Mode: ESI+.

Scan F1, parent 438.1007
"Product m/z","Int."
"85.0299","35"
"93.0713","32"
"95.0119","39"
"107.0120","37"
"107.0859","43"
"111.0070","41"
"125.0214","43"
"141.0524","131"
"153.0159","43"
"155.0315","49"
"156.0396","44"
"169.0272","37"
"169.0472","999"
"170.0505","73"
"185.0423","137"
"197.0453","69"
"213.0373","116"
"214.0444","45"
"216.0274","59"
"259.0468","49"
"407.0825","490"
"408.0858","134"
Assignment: C17H21NNaO11+; most likely C17H21NO11 as [M+Na]+. No structure assigned. Another ion of the same compound would help confirm this. Retention 166 s.
Annotated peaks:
  407.0825 C16H18NNaO10+•
  216.0274 C9H7NNaO4+
  213.0373 C7H10NaO6+
  197.0453 C9H9O5+
  185.0423 C6H10NaO5+
  169.0472 C6H10NaO4+
  155.0315 C5H8NaO4+
  153.0159 C5H6NaO4+
  141.0524 C5H10NaO3+
  125.0214 C4H6NaO3+
  111.0070 C5H3O3+
  107.0859 C8H11+

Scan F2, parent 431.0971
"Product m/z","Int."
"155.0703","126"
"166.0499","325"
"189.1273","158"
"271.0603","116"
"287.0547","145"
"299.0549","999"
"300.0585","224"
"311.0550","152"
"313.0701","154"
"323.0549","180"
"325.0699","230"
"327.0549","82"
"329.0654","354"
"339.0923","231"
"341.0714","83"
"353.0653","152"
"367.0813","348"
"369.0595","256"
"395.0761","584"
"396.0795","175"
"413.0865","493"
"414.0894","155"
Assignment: C21H19O10+; most likely C21H18O10 as [M+H]+. No structure assigned. Likely class: Flavonoids. Retention 167 s.
Annotated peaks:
  413.0865 C21H17O9+
  395.0761 C21H15O8+
  369.0595 C19H13O8+
  367.0813 C20H15O7+
  353.0653 C19H13O7+
  329.0654 C17H13O7+
  325.0699 C18H13O6+
  323.0549 C18H11O6+
  313.0701 C17H13O6+
  311.0550 C17H11O6+
  299.0549 C16H11O6+
  287.0547 C15H11O6+
  271.0603 C15H11O5+
  155.0703 C8H11O3+
Candidates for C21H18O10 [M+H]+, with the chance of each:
  0.12 Derhamnosylmaysin, CC1OC(c2c(O)cc3oc(-c4ccc(O)c(O)c4)cc(=O)c3c2O)C(O)C(O)C1=O
  0.88 none of these

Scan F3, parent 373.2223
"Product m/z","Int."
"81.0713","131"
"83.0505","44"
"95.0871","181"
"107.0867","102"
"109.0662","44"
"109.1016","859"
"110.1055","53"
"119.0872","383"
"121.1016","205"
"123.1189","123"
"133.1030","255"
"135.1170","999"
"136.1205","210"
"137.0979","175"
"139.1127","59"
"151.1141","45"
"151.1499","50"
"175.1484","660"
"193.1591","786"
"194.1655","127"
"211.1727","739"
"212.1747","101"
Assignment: Ion formula probably C19H33O7+. The call may need more than this one scan. Retention 169 s.
Annotated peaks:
  193.1591 C13H21O+
  175.1484 C13H19+
  139.1127 C9H15O+
  135.1170 C10H15+
  121.1016 C9H13+
  109.1016 C8H13+
Candidates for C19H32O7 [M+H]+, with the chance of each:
  0.35 CC1=C(CCC(C)OC2OC(CO)C(O)C(O)C2O)C(C)(C)CC(=O)C1
  0.65 none of these

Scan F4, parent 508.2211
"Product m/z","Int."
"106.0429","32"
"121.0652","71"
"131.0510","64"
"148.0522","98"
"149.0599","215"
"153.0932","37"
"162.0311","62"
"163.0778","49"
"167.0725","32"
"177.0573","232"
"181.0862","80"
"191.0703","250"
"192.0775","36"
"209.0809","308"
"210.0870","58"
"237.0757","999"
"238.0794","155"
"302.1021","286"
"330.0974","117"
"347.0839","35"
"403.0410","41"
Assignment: Ion formula probably C25H34NO10+. Retention 169 s.
Annotated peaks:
  330.0974 C17H16NO6+
  302.1021 C16H16NO5+
  237.0757 C12H13O5+
  209.0809 C11H13O4+
  191.0703 C11H11O3+
  181.0862 C10H13O3+
  177.0573 C13H7N+•
  149.0599 C9H9O2+
  121.0652 C8H9O+

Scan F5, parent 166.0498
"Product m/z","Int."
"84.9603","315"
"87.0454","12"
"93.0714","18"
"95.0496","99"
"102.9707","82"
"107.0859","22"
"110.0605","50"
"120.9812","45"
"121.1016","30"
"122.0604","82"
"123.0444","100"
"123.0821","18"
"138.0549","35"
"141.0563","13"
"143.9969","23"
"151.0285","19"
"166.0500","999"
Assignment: Composition C8H8NO3+; not identified further. Possibly formed in the source. Retention 169 s.

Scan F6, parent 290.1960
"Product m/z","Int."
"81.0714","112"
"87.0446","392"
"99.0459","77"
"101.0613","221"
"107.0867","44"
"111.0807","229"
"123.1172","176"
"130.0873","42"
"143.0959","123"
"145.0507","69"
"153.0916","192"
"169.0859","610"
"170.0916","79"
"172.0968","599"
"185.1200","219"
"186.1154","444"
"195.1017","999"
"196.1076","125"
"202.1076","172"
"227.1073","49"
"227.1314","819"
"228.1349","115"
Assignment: Ion formula probably C14H28NO5+. Retention 169 s.
Annotated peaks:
  202.1076 C9H16NO4+
  195.1017 C11H15O3+
  185.1200 C13H15N+•
  172.0968 C8H14NO3+
  153.0916 C9H13O2+
  123.1172 C9H15+
  111.0807 C7H11O+
  87.0446 C4H7O2+

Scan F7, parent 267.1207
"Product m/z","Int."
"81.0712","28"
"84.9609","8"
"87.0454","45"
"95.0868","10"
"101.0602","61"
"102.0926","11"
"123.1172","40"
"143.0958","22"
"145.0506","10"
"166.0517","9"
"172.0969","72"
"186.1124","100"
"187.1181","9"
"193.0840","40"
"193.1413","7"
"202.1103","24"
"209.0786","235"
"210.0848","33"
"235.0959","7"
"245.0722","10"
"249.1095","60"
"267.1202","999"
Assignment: Ion formula probably C12H20NaO5+. This scan alone may not settle the call. Retention 170 s.
Annotated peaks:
  267.1202 C12H20NaO5+ (precursor)
  249.1095 C12H18NaO4+
  209.0786 C9H14NaO4+
  193.0840 C9H14NaO3+
  145.0506 C6H9O4+
  123.1172 C9H15+
  101.0602 C5H9O2+

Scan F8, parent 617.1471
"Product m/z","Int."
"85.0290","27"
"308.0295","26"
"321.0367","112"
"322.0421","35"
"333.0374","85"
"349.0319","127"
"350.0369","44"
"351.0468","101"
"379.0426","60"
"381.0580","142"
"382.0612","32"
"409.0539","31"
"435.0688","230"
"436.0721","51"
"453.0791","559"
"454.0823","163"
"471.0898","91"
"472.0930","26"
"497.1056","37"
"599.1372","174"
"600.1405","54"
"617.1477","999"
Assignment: [M+Na]+ of C27H30O15; probably 2''-O-rhamnosylisoorietin, CC1OC(OC2C(c3c(O)cc4oc(-c5ccc(O)c(O)c5)cc(=O)c4c3O)OC(CO)C(O)C2O)C(O)C(O)C1O or a near isomer. Retention 170 s.
Annotated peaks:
  617.1477 C27H30NaO15+ (precursor)
  599.1372 C27H28NaO14+
  497.1056 C23H22NaO11+
  471.0898 C21H20NaO11+
  453.0791 C21H18NaO10+
  435.0688 C21H16NaO9+
  409.0539 C19H14NaO9+
  381.0580 C18H14NaO8+
  379.0426 C18H12NaO8+
  351.0468 C17H12NaO7+
  349.0319 C17H10NaO7+
  333.0374 C17H10NaO6+
  321.0367 C16H10NaO6+
  85.0290 C4H5O2+
Candidates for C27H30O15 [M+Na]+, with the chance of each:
  0.33 2''-O-rhamnosylisoorietin, CC1OC(OC2C(c3c(O)cc4oc(-c5ccc(O)c(O)c5)cc(=O)c4c3O)OC(CO)C(O)C2O)C(O)C(O)C1O
  0.04 Orientin 2''-O-rhamnoside, CC1OC(OC2C(c3c(O)cc(O)c4c(=O)cc(-c5ccc(O)c(O)c5)oc34)OC(CO)C(O)C2O)C(O)C(O)C1O
  0.63 none of these

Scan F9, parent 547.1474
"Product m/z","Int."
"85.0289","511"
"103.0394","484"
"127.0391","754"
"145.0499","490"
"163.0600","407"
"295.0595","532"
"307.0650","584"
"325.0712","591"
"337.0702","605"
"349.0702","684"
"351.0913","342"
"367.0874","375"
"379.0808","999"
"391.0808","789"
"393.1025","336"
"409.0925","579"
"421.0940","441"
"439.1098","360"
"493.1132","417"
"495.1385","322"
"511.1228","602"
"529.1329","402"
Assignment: [M+H-H2O]+ of C26H28O14; a weak lead is Isoschaftoside, O=c1cc(-c2ccc(O)cc2)oc2c(C3OC(CO)C(O)C(O)C3O)c(O)c(C3OCC(O)C(O)C3O)c(O)c12 or something close to it. This scan alone may not settle the call. Retention 171 s.
Annotated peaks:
  529.1329 C26H25O12+
  511.1228 C26H23O11+
  493.1132 C26H21O10+
  421.0940 C23H17O8+
  409.0925 C22H17O8+
  393.1025 C15H21O12+
  379.0808 C21H15O7+
  367.0874 C13H19O12+
  351.0913 C13H19O11+
  349.0702 C20H13O6+
  337.0702 C19H13O6+
  325.0712 C18H13O6+
  307.0650 C11H15O10+
  295.0595 C17H11O5+
  163.0600 C6H11O5+
  145.0499 C6H9O4+
  127.0391 C6H7O3+
  103.0394 C4H7O3+
  85.0289 C4H5O2+

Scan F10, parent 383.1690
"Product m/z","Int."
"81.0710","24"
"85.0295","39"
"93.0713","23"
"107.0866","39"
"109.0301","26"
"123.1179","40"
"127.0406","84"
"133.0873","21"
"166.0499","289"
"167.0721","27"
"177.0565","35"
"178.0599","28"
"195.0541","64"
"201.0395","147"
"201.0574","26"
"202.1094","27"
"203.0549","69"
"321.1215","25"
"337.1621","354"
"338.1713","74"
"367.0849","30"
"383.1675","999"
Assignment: C17H28NaO8+; most likely C17H28O8 as [M+Na]+. No structure assigned. This scan alone may not settle the call. Retention 173 s.
Annotated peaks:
  383.1675 C17H28NaO8+ (precursor)
  337.1621 C16H26NaO6+
  203.0549 C8H11O6+
  201.0395 C8H9O6+
  123.1179 C9H15+
  107.0866 C8H11+
  85.0295 C4H5O2+
  81.0710 C6H9+

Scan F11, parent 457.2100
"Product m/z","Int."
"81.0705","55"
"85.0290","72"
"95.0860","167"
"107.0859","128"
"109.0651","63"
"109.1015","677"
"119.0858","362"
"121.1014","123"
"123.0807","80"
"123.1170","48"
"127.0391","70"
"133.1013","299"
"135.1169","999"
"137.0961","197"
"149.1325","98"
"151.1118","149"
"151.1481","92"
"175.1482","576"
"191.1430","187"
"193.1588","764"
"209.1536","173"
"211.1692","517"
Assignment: Small ions: 151.1481 C11H19+, 151.1118 C10H15O+, 149.1325 C11H17+, 137.0961 C9H13O+, 135.1169 C10H15+, 133.1013 C10H13+, 127.0391 C6H7O3+, 123.0807 C8H11O+, 121.1014 C9H13+, 119.0858 C9H11+, 109.1015 C8H13+, 109.0651 C7H9O+, 107.0859 C8H11+, 95.0860 C7H11+, 85.0290 C4H5O2+, 81.0705 C6H9+. Formula: undetermined. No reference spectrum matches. Retention 176 s.

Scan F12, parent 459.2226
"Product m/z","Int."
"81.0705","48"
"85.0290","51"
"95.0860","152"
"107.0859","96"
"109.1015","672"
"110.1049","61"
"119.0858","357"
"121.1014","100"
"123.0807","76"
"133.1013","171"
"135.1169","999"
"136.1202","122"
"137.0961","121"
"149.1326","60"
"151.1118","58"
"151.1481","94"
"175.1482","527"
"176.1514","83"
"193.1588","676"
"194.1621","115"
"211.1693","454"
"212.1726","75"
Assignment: [M+H]+ of C22H34O10; a weak lead is CC1=CC(=O)CC(C)(C)C1CCC(C)OC1OC(COC(=O)CC(=O)O)C(O)C(O)C1O or something close to it. Likely class: Fatty Acyls. Retention 177 s.
Annotated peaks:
  211.1693 C13H23O2+
  193.1588 C13H21O+
  175.1482 C13H19+
  151.1481 C11H19+
  151.1118 C10H15O+
  149.1326 C11H17+
  137.0961 C9H13O+
  135.1169 C10H15+
  133.1013 C10H13+
  123.0807 C8H11O+
  121.1014 C9H13+
  119.0858 C9H11+
  109.1015 C8H13+
  107.0859 C8H11+
  95.0860 C7H11+
  85.0290 C4H5O2+
  81.0705 C6H9+
Candidates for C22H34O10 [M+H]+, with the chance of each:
  0.69 CC1=CC(=O)CC(C)(C)C1CCC(C)OC1OC(COC(=O)CC(=O)O)C(O)C(O)C1O
  0.31 none of these

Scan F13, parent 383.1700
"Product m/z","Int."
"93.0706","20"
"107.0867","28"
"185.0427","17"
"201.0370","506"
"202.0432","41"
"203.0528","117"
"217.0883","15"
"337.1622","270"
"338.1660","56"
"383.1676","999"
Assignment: C17H28NaO8+; most likely C17H28O8 as [M+Na]+. No structure assigned. Retention 178 s.
Annotated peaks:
  383.1676 C17H28NaO8+ (precursor)
  337.1622 C16H26NaO6+
  203.0528 C6H12NaO6+
  201.0370 C6H10NaO6+

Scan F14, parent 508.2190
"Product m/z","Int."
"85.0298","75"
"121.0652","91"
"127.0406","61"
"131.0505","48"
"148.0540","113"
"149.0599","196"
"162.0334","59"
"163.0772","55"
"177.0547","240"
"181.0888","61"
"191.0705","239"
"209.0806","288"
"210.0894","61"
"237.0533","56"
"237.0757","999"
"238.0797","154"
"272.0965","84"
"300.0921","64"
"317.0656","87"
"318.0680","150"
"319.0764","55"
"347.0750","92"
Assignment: C25H34NO10+; most likely C25H30O10 as [M+NH4]+. No structure assigned. Retention 180 s.
Annotated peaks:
  317.0656 C16H13O7+
  300.0921 C9H18NO10+
  237.0757 C12H13O5+
  209.0806 C11H13O4+
  191.0705 C11H11O3+
  177.0547 C10H9O3+
  149.0599 C9H9O2+
  121.0652 C8H9O+

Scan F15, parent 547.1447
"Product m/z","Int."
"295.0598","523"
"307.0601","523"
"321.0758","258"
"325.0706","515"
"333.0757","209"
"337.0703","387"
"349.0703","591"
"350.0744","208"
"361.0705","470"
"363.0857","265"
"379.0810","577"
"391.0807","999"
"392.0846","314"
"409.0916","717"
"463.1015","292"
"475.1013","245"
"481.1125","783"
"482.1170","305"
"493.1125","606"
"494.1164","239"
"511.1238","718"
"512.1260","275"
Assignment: Composition C26H27O13+; not identified further. Likely class: Flavonoids. Retention 184 s.
Annotated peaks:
  511.1238 C26H23O11+
  493.1125 C26H21O10+
  481.1125 C25H21O10+
  475.1013 C26H19O9+
  463.1015 C25H19O9+
  409.0916 C22H17O8+
  379.0810 C21H15O7+
  363.0857 C21H15O6+
  349.0703 C20H13O6+
  337.0703 C19H13O6+
  333.0757 C20H13O5+
  325.0706 C18H13O6+
  321.0758 C19H13O5+
  307.0601 C18H11O5+
  295.0598 C17H11O5+

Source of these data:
Species: Zea mays
Mass spectrometer: Q-Exactive
Sample: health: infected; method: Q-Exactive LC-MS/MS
Title: 3D-Maize I
